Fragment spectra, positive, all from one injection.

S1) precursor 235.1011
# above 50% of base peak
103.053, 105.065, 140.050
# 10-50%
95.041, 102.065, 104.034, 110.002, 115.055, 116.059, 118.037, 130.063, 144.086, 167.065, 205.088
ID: Low-mass fragments fit 115.055 C9H7+, 105.065 C3H9N2O2+. No formula scored well. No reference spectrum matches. RT 10.3 min.

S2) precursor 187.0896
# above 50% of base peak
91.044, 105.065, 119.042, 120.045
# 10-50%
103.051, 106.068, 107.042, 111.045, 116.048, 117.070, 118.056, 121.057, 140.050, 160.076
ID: No formula scored well. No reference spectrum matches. RT 10.4 min.

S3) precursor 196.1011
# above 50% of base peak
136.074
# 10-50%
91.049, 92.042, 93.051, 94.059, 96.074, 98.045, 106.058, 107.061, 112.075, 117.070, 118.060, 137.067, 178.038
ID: No formula scored well. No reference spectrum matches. RT 10.4 min.

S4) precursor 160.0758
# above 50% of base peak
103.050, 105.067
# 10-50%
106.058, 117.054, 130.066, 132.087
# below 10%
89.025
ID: Ion C10H10NO+, likely [M+H]+ of C10H9NO; structure open. Some main peaks are unassigned, so the spectrum may be mixed. RT 10.6 min.

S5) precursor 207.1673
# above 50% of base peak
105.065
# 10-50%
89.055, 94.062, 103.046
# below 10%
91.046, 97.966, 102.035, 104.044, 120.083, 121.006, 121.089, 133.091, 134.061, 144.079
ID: No formula scored well. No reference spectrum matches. RT 10.8 min.

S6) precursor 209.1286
# above 50% of base peak
105.066 [C3H9N2O2+]
# 10-50%
98.055, 103.051 [C3H7N2O2+], 104.050 [C7H6N+], 107.070
# below 10%
94.067, 102.050, 106.072, 108.059, 127.099, 138.133, 140.035, 145.122, 162.125
ID: Best ion formula, uncertain: C11H17N2O2+. Estimated probability 0.90. RT 10.9 min.

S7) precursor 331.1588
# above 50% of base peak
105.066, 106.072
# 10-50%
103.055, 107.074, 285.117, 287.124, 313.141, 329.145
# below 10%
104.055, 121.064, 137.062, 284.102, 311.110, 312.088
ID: Neutral losses: C2H6O to 285.117. Low-mass fragments fit 103.055 C8H7+. No formula scored well. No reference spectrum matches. RT 10.9 min.

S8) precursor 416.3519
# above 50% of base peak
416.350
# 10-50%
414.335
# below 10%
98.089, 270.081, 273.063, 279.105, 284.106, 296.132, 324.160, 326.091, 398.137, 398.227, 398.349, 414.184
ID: Best ion formula, uncertain: C27H46NO2+. RT 11.0 min.

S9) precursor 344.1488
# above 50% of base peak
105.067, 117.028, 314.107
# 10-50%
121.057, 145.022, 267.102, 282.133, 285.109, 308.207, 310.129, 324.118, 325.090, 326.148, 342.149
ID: Best ion formula, uncertain: C19H22NO5+. Some main peaks are unassigned, so the spectrum may be mixed. RT 11.1 min.

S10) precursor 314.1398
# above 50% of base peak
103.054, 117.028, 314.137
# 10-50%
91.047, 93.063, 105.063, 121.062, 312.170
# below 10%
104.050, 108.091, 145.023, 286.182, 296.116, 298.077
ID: Best ion formula, uncertain: C18H20NO4+. RT 11.2 min.

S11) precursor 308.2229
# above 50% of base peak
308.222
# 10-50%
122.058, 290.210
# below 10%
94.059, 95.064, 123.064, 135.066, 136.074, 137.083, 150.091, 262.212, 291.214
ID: Best ion formula, uncertain: C18H30NO3+. This spectrum alone may not be enough to confirm it. RT 11.2 min.

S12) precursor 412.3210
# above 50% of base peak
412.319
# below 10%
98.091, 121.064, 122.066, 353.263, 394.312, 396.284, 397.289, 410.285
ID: Best ion formula, uncertain: C27H42NO2+. RT 11.2 min.

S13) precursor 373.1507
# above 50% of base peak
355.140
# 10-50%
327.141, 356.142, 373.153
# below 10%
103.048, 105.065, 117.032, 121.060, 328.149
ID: Neutral losses: H2O to 355.140. Low-mass fragments fit 105.065 C3H9N2O2+. No formula scored well. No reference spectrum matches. RT 11.4 min.

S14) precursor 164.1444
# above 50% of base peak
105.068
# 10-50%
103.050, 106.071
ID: Best ion formula, uncertain: C11H18N+. This spectrum alone may not be enough to confirm it. Some main peaks are unassigned, so the spectrum may be mixed. RT 11.4 min.

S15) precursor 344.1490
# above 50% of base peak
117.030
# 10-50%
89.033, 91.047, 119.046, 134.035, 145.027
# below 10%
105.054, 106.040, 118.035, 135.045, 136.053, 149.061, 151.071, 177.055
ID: Ion formula C19H22NO5+; adduct and structure open. This scan alone may not settle the call. Some main peaks are unassigned, so the spectrum may be mixed. RT 11.5 min.

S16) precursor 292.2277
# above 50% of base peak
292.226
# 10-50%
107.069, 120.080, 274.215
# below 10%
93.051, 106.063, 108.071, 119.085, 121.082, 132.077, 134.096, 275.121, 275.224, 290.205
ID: Ion C18H30NO2+, likely [M+H]+ of C18H29NO2; structure open. RT 11.6 min.

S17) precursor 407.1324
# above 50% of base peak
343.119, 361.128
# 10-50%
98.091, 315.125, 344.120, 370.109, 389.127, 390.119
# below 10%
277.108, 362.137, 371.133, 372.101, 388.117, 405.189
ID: Neutral losses: CH2O2 to 361.128, CH2O2 + H2O to 343.119. No formula scored well. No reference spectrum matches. RT 11.6 min.

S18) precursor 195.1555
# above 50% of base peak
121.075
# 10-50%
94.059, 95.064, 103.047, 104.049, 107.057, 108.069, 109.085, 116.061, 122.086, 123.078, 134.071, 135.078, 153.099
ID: No formula scored well. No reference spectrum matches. RT 11.7 min.

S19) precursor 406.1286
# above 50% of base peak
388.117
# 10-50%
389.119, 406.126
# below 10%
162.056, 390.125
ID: Neutral losses: H2O to 388.117. Formula candidates: C15H24N3O8S+ (73% of fragment height). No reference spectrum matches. RT 11.8 min.

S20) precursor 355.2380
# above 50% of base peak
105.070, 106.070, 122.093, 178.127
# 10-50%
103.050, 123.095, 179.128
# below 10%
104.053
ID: Ion formula C22H31N2O2+; adduct and structure open. Some main peaks are unassigned, so the spectrum may be mixed. RT 11.8 min.

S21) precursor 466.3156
# above 50% of base peak
412.285 [C26H38NO3+]
# 10-50%
105.067, 319.242 [C24H31+], 337.257 [C17H37O6+], 338.248 [C23H32NO+], 413.284, 430.294 [C26H40NO4+], 464.276
# below 10%
108.087, 115.053, 120.081 [C8H10N+], 293.211 [C18H29O3+], 422.207, 446.279
ID: Ion C26H44NO6+, likely [M+H]+ of C26H43NO6; structure open. Estimated probability 0.84. RT 11.9 min.
Structure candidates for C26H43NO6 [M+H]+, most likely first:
  CC(CCC(=O)NCC(=O)O)C1CCC2C3(O)CCC4CC(O)CCC4(C)C3CC(O)C12C, p=4%
  glycohyocholic acid, CC(CCC(=O)NCC(=O)O)C1CCC2C3C(O)C(O)C4CC(O)CCC4(C)C3CCC12C, p=4%
  glycocholic acid, CC(CCC(=O)NCC(=O)O)C1CCC2C3C(O)CC4CC(O)CCC4(C)C3CC(O)C12C, p=4%
  none of these, p=88%

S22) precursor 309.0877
# above 50% of base peak
263.081 [C16H11N2O2+], 281.092 [C16H13N2O3+], 309.086 [precursor]
# 10-50%
264.083, 282.093, 291.075 [C17H11N2O3+]
# below 10%
292.080
ID: Likely Flazin, O=C(O)c1cc2c([nH]c3ccccc32)c(-c2ccc(CO)o2)n1 (C17H12N2O4, [M+H]+). Estimated probability 0.74. RT 12.0 min.
Structure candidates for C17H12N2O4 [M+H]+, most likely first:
  Flazin, O=C(O)c1cc2c([nH]c3ccccc32)c(-c2ccc(CO)o2)n1, p=74%
  none of these, p=26%

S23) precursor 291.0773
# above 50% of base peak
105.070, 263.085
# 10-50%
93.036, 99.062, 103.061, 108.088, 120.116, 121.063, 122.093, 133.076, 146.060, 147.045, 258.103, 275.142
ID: Ion formula C17H11N2O3+; adduct and structure open. Another ion of the same compound would help confirm this. Some main peaks are unassigned, so the spectrum may be mixed. RT 12.0 min.

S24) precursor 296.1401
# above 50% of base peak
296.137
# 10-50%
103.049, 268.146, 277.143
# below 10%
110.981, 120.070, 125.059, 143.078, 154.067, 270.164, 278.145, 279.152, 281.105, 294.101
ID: Best ion formula, uncertain: C17H18N3O2+. RT 12.1 min.

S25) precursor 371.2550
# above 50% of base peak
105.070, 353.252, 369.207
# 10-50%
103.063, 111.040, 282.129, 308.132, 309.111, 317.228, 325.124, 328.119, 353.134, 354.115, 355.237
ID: Low-mass fragments fit 105.070 C8H9+. No formula scored well. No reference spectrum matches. RT 12.1 min.

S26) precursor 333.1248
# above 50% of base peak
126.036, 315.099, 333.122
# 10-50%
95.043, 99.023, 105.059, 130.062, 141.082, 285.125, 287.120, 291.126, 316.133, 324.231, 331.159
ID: Neutral losses: CH2O2 to 287.120. No formula scored well. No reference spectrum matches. RT 12.3 min.

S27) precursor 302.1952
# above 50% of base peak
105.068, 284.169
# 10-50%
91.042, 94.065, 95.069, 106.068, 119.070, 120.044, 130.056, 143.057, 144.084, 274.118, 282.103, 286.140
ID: Low-mass fragments fit 119.070 C5H11O3+. No formula scored well. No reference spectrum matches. RT 12.3 min.

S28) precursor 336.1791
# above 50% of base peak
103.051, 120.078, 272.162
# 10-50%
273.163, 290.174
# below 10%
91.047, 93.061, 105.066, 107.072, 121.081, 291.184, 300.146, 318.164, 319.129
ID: Neutral losses: CH2O2 to 290.174, CH2O2 + H2O to 272.162. No formula scored well. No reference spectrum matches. RT 12.8 min.

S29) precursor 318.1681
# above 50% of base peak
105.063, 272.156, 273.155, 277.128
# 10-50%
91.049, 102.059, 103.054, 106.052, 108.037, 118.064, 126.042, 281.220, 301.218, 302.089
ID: Low-mass fragments fit 103.054 C8H7+. No formula scored well. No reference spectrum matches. RT 12.8 min.

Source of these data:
Sample origin: Niallia circulans
Instrument: micrOTOF-Q II
Preparation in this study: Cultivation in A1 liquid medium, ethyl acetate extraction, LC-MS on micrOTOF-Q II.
This injection: medium: A1 liquid medium; extract: ethyl acetate; material: culture extract
Dataset: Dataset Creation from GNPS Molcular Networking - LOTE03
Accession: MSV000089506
